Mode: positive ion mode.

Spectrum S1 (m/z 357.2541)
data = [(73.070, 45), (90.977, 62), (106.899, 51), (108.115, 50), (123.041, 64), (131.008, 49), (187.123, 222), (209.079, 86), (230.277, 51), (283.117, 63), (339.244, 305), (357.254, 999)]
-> Best ion formula, uncertain: C22H33N2O2+. This scan alone may not settle the call. Retention time: 394 s.

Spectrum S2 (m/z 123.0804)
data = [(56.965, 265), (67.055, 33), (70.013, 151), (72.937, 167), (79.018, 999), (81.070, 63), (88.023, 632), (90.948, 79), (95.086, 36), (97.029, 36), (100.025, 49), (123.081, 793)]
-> Main product ions: 81.070 C6H9+, 79.018 C5H3O+. Likely formula C8H10O ([M+H]+, ion C8H11O+). Retention time: 405 s.

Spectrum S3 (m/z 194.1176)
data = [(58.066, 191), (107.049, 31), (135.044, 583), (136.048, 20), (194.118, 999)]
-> Fragment formulas: 135.044 C8H7O2+, 107.049 C7H7O+, 58.066 C3H8N+. Tentatively (4-carboxyphenyl)methyl-trimethylazanium, C[N+](C)(C)Cc1ccc(C(=O)O)cc1 (C11H16NO2, [M]+). Retention time: 416 s.
Ranked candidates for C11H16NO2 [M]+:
  (4-carboxyphenyl)methyl-trimethylazanium, C[N+](C)(C)Cc1ccc(C(=O)O)cc1: 0.58
  (3-carboxyphenyl)methyl-trimethylazanium, C[N+](C)(C)Cc1cccc(C(=O)O)c1: 0.06
  other: 0.36

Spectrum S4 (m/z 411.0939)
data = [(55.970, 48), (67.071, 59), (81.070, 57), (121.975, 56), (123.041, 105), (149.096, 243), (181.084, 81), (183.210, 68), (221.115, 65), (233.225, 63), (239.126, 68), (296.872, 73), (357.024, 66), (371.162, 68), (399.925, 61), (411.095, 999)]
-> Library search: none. Formula: undetermined. Small ions: 149.096 C10H13O+, 81.070 C6H9+. Retention time: 402 s.

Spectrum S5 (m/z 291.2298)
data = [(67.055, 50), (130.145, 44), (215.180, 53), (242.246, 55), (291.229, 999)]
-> Composition C17H32NaO2+; not identified further. This ion alone may not settle the call. Retention time: 391 s.

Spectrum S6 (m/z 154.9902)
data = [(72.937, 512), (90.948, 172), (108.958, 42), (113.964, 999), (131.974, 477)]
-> Likely inorganic or metal-containing ion. Retention time: 411 s.

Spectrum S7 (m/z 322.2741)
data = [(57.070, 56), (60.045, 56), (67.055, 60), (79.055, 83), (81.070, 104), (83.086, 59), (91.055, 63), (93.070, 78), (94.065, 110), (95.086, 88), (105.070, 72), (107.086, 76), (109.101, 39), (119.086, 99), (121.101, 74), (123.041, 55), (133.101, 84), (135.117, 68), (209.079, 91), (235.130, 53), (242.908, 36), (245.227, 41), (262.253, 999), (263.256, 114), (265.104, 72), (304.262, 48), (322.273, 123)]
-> Fragment formulas: 262.253 C18H32N+, 94.065 C6H8N+. Tentatively the lipid Cer 20:2;O2 (C20H37NO3, [M+H-H2O]+). Retention time: 384 s.

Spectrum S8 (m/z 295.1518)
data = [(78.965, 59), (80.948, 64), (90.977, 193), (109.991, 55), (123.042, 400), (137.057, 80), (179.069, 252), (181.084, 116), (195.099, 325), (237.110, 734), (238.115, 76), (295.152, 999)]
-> Fragments: 237.110 C11H18NaO4+, 195.099 C9H16NaO3+, 181.084 C8H14NaO3+, 179.069 C8H12NaO3+, 137.057 C6H10NaO2+, 123.042 C5H8NaO2+. Likely formula C14H24O5 ([M+Na]+, ion C14H24NaO5+). Retention time: 415 s.
Ranked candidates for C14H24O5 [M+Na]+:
  CC(CC1COC(C)(C)O1)C1OC(C)(C)OC1C=O: 0.10
  CC=CC1OC(C)(C)OC1C(O)C1COC(C)(C)O1: 0.05
  other: 0.85

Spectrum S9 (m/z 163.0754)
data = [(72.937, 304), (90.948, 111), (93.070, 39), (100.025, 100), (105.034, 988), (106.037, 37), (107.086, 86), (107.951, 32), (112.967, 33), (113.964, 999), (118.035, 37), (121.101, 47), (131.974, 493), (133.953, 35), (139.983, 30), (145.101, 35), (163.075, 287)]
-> Main product ions: 107.086 C8H11+, 105.034 C7H5O+. Composition C10H11O2+; not identified further. Some main peaks are unassigned, so the spectrum may be mixed. Retention time: 388 s.

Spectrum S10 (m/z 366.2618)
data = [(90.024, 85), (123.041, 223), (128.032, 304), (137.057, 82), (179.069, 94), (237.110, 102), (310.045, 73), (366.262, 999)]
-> Peaks explained: 237.110 C11H18NaO4+, 128.032 C3H7NNaO3+, 123.041 C5H8NaO2+. [M+Na]+ of C19H37NO4; probably Ser-C16:0, CCCCCCCCCCCCCCCC(=O)NC(CO)C(=O)O or a near isomer. Retention time: 414 s.
Ranked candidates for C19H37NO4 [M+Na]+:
  Ser-C16:0, CCCCCCCCCCCCCCCC(=O)NC(CO)C(=O)O: 0.71
  other: 0.29

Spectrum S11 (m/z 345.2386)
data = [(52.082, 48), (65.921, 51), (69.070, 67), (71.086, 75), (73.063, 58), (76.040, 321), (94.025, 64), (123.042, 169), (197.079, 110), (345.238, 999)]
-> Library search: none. Formula: undetermined. Small ions: 76.040 C2H6NO2+, 71.086 C5H11+, 69.070 C5H9+. Retention time: 405 s.

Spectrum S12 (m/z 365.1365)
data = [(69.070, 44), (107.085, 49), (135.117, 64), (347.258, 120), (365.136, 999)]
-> Best ion formula, uncertain: C20H22NaO5+. This scan alone may not settle the call. Retention time: 387 s.

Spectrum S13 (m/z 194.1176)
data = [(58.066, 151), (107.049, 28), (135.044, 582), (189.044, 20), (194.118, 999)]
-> Fragment formulas: 135.044 C8H7O2+, 107.049 C7H7O+, 58.066 C3H8N+. Tentatively (4-carboxyphenyl)methyl-trimethylazanium, C[N+](C)(C)Cc1ccc(C(=O)O)cc1 (C11H16NO2, [M]+). Retention time: 386 s.
Ranked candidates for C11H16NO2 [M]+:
  (4-carboxyphenyl)methyl-trimethylazanium, C[N+](C)(C)Cc1ccc(C(=O)O)cc1: 0.57
  (3-carboxyphenyl)methyl-trimethylazanium, C[N+](C)(C)Cc1cccc(C(=O)O)c1: 0.06
  other: 0.37

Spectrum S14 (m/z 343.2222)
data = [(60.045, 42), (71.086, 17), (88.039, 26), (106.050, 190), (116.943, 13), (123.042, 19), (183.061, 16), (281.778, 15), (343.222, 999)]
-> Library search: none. Candidate ion formulas, none certain: C17H31N2O5+, score 0.17. Small ions: 106.050 C3H8NO3+, 88.039 C3H6NO2+, 60.045 C2H6NO+. Retention time: 419 s.

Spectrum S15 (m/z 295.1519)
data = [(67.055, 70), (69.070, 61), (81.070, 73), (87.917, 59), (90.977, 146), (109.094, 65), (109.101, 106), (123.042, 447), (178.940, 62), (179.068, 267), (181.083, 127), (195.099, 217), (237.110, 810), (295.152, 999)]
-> Fragment formulas: 237.110 C11H18NaO4+, 195.099 C9H16NaO3+, 179.068 C8H12NaO3+, 123.042 C5H8NaO2+. Likely formula C14H24O5 ([M+Na]+, ion C14H24NaO5+). Retention time: 385 s.
Ranked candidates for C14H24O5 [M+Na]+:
  CC(CC1COC(C)(C)O1)C1OC(C)(C)OC1C=O: 0.10
  CC=CC1OC(C)(C)OC1C(O)C1COC(C)(C)O1: 0.05
  other: 0.85

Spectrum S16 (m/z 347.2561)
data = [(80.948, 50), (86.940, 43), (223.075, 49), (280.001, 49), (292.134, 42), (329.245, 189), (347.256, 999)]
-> Best ion formula, uncertain: C20H36NaO3+. This scan alone may not settle the call. Retention time: 386 s.

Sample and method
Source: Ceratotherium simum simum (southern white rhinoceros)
Instrument: Q Exactive
This injection: extract: methanol-water (1:1); material: feces; method: C18 reverse phase, positive ESI, Q Exactive; latitude and longitude as deposited: 32.88 N, 117.23 W; health: healthy; sex: female; setting: zoo
Title: SD Zoo - Rhino fecal samples 2019
Repository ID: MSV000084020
